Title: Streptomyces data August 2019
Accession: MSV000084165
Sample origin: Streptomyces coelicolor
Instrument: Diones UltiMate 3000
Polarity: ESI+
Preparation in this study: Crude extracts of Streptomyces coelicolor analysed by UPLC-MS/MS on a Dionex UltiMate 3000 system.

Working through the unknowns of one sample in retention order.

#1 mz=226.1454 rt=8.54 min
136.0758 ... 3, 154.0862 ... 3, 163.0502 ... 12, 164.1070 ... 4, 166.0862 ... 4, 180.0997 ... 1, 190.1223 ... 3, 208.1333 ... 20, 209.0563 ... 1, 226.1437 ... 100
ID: Unknown.

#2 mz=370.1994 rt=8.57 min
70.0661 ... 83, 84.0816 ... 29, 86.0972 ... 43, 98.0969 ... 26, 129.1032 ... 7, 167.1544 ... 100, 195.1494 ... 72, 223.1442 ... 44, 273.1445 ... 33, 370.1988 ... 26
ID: Small ions: 98.0969 C6H12N+, 86.0972 C5H12N+, 84.0816 C5H10N+, 70.0661 C4H8N+. Commonly read as 86.0972 (leucine or isoleucine immonium), 84.0816 (lysine or pipecolate immonium), 70.0661 (proline immonium), though other structures fit.

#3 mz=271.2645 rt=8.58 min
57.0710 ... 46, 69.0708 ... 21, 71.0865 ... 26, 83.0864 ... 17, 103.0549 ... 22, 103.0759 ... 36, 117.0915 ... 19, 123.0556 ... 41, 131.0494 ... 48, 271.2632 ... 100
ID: Small ions: 83.0864 C6H11+, 71.0865 C5H11+, 69.0708 C5H9+, 57.0710 C4H9+.

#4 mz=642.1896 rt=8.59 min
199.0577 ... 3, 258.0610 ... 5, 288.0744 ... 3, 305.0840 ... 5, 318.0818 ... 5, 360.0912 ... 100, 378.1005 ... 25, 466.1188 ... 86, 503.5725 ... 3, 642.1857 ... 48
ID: Not annotated.

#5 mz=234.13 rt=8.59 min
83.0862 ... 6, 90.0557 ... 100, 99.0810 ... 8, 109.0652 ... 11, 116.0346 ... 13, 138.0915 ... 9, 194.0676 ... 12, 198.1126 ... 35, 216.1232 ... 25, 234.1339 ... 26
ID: Small ions: 90.0557 C3H8NO2+, 83.0862 C6H11+.

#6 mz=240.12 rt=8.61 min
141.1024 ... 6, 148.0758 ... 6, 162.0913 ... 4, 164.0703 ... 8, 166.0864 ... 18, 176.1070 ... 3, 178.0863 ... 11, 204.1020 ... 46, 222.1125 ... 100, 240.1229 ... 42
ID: No annotation.

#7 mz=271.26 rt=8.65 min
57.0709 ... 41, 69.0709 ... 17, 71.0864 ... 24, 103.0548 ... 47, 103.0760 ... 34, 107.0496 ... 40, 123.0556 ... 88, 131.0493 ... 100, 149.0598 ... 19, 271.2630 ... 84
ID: Small ions: 71.0864 C5H11+, 69.0709 C5H9+, 57.0709 C4H9+.

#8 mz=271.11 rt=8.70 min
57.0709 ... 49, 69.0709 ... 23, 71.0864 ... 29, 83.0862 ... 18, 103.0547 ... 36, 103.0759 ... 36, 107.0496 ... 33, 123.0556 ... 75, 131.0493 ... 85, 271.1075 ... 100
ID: Small ions: 103.0547 C8H7+, 83.0862 C6H11+, 71.0864 C5H11+, 69.0709 C5H9+, 57.0709 C4H9+.

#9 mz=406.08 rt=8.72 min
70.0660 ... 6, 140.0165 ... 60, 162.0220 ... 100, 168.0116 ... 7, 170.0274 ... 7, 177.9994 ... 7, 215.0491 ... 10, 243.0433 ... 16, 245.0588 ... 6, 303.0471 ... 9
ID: Small ions: 70.0660 C4H8N+.

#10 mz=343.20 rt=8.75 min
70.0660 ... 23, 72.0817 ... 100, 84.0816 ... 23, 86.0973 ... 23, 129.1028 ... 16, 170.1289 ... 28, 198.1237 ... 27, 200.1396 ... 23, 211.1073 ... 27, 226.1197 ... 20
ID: Small ions: 86.0973 C5H12N+, 84.0816 C5H10N+, 72.0817 C4H10N+, 70.0660 C4H8N+. Commonly read as 86.0973 (leucine or isoleucine immonium), 84.0816 (lysine or pipecolate immonium), 70.0660 (proline immonium), though other structures fit.

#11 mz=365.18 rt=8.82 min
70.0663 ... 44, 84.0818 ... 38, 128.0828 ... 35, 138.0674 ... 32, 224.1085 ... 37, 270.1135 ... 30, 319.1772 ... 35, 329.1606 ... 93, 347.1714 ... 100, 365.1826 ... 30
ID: Small ions: 84.0818 C5H10N+, 70.0663 C4H8N+. Commonly read as 84.0818 (lysine or pipecolate immonium), 70.0663 (proline immonium), though other structures fit.

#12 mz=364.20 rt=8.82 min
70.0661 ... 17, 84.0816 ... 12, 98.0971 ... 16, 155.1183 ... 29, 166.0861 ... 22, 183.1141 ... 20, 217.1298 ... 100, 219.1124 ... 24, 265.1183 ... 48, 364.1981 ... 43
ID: Small ions: 98.0971 C6H12N+, 84.0816 C5H10N+, 70.0661 C4H8N+. Commonly read as 70.0661 (proline immonium), though other structures fit.

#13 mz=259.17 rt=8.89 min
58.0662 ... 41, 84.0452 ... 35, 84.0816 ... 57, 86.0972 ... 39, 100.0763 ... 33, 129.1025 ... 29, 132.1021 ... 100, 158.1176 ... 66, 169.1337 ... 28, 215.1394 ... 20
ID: Small ions: 86.0972 C5H12N+, 84.0816 C5H10N+, 58.0662 C3H8N+. Commonly read as 86.0972 (leucine or isoleucine immonium), 84.0816 (lysine or pipecolate immonium), though other structures fit.

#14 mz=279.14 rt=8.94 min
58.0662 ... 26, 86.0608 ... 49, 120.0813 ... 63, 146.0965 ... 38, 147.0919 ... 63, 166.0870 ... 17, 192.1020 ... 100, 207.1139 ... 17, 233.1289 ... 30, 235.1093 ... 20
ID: Small ions: 120.0813 C8H10N+, 86.0608 C4H8NO+, 58.0662 C3H8N+. Commonly read as 120.0813 (phenylalanine immonium), though other structures fit.

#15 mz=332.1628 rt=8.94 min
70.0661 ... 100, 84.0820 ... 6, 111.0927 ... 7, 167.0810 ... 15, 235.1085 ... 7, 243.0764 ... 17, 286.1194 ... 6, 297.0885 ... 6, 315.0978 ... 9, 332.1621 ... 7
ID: Small ions: 111.0927 C6H11N2+, 84.0820 C5H10N+, 70.0661 C4H8N+. Commonly read as 70.0661 (proline immonium), though other structures fit.

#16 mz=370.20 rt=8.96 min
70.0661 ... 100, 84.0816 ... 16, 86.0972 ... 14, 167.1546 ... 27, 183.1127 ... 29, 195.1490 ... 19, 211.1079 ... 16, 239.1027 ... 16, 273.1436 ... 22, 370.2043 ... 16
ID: Small ions: 86.0972 C5H12N+, 84.0816 C5H10N+, 70.0661 C4H8N+. Commonly read as 84.0816 (lysine or pipecolate immonium), 70.0661 (proline immonium), though other structures fit.

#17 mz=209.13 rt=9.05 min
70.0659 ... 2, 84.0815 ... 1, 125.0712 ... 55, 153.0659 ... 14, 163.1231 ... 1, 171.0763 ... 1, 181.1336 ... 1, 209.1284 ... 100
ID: Unassigned.

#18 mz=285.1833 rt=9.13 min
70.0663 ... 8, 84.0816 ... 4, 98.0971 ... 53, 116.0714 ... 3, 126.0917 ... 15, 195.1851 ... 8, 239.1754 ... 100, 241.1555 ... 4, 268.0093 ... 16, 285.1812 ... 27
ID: Small ions: 98.0971 C6H12N+, 70.0663 C4H8N+.

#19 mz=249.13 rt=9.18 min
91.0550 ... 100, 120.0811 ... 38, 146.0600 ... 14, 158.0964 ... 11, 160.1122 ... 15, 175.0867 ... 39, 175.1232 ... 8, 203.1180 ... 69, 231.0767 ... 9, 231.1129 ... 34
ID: Small ions: 91.0550 C7H7+. Commonly read as 91.0550 (benzyl or tropylium), though other structures fit.

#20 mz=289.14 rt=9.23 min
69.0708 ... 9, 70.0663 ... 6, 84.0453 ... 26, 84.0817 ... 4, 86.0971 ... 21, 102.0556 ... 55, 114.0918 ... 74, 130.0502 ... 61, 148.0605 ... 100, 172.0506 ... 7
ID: Small ions: 102.0556 C4H8NO2+, 86.0971 C5H12N+, 84.0453 C4H6NO+, 70.0663 C4H8N+, 69.0708 C5H9+. Commonly read as 86.0971 (leucine or isoleucine immonium), 84.0453 (glutamate or glutamine fragment), though other structures fit.

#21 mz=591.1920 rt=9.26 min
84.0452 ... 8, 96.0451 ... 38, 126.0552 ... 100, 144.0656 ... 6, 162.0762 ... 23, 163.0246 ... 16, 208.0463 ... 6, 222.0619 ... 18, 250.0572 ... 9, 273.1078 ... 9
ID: Small ions: 84.0452 C4H6NO+.

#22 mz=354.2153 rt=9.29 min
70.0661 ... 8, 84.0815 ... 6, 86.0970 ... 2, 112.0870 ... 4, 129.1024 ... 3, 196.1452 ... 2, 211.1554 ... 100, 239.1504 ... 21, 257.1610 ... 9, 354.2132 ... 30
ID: Small ions: 84.0815 C5H10N+, 70.0661 C4H8N+.

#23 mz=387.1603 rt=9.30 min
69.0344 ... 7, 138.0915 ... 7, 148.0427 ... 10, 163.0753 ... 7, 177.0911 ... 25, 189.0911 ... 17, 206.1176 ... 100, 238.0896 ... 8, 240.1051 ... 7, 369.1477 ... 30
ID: Unassigned.

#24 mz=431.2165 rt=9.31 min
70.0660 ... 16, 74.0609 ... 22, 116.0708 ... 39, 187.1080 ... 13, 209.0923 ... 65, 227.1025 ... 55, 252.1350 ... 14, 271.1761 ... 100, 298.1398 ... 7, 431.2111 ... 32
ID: Small ions: 116.0708 C5H10NO2+, 74.0609 C3H8NO+, 70.0660 C4H8N+. Commonly read as 70.0660 (proline immonium), though other structures fit.

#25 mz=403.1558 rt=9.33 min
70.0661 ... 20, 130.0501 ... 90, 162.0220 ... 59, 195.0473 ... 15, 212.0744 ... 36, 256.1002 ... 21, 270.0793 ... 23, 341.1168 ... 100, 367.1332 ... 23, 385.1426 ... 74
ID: Small ions: 70.0661 C4H8N+. Commonly read as 70.0661 (proline immonium), though other structures fit.

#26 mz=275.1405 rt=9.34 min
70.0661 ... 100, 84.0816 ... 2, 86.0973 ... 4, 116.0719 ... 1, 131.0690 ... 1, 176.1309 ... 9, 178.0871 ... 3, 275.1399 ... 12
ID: Small ions: 70.0661 C4H8N+. Commonly read as 70.0661 (proline immonium), though other structures fit.

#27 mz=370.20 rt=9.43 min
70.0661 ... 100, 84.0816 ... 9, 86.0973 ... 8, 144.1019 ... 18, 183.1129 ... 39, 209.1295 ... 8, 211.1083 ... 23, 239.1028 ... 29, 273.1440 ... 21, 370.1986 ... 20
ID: Small ions: 86.0973 C5H12N+, 84.0816 C5H10N+, 70.0661 C4H8N+. Commonly read as 70.0661 (proline immonium), though other structures fit.

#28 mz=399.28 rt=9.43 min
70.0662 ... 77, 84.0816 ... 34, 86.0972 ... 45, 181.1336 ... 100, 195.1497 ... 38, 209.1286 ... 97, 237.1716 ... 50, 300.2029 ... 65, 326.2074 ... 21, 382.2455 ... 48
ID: Small ions: 86.0972 C5H12N+, 84.0816 C5H10N+, 70.0662 C4H8N+. Commonly read as 86.0972 (leucine or isoleucine immonium), 84.0816 (lysine or pipecolate immonium), 70.0662 (proline immonium), though other structures fit.

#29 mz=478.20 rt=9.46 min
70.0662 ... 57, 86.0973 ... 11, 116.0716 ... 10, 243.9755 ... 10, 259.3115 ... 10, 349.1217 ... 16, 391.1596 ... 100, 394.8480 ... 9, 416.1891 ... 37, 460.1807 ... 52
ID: Small ions: 116.0716 C5H10NO2+, 86.0973 C5H12N+, 70.0662 C4H8N+. Commonly read as 70.0662 (proline immonium), though other structures fit.

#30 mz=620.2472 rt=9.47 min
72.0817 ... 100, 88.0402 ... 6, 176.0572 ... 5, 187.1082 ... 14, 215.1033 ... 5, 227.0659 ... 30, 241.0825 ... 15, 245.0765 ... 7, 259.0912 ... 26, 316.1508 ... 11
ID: Small ions: 88.0402 C3H6NO2+, 72.0817 C4H10N+.

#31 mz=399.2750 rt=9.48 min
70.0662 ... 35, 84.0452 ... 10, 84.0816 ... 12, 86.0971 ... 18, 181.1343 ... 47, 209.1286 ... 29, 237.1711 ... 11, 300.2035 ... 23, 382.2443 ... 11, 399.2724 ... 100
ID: Small ions: 86.0971 C5H12N+, 84.0816 C5H10N+, 84.0452 C4H6NO+, 70.0662 C4H8N+. Commonly read as 86.0971 (leucine or isoleucine immonium), 84.0816 (lysine or pipecolate immonium), 84.0452 (glutamate or glutamine fragment), though other structures fit.

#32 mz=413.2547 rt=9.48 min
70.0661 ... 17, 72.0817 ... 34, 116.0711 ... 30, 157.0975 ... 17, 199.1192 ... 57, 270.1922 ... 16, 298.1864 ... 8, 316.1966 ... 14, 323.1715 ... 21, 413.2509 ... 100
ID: Small ions: 116.0711 C5H10NO2+, 72.0817 C4H10N+, 70.0661 C4H8N+. Commonly read as 70.0661 (proline immonium), though other structures fit.

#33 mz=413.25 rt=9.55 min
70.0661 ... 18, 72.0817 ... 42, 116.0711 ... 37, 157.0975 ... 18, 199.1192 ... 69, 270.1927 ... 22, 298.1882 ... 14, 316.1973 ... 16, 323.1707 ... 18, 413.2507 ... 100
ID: Small ions: 116.0711 C5H10NO2+, 72.0817 C4H10N+, 70.0661 C4H8N+. Commonly read as 70.0661 (proline immonium), though other structures fit.

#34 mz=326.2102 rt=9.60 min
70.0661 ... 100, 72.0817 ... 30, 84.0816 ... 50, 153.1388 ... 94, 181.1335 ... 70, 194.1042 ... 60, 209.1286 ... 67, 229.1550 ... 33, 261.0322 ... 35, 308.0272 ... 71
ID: Small ions: 84.0816 C5H10N+, 72.0817 C4H10N+, 70.0661 C4H8N+. Commonly read as 84.0816 (lysine or pipecolate immonium), 70.0661 (proline immonium), though other structures fit.
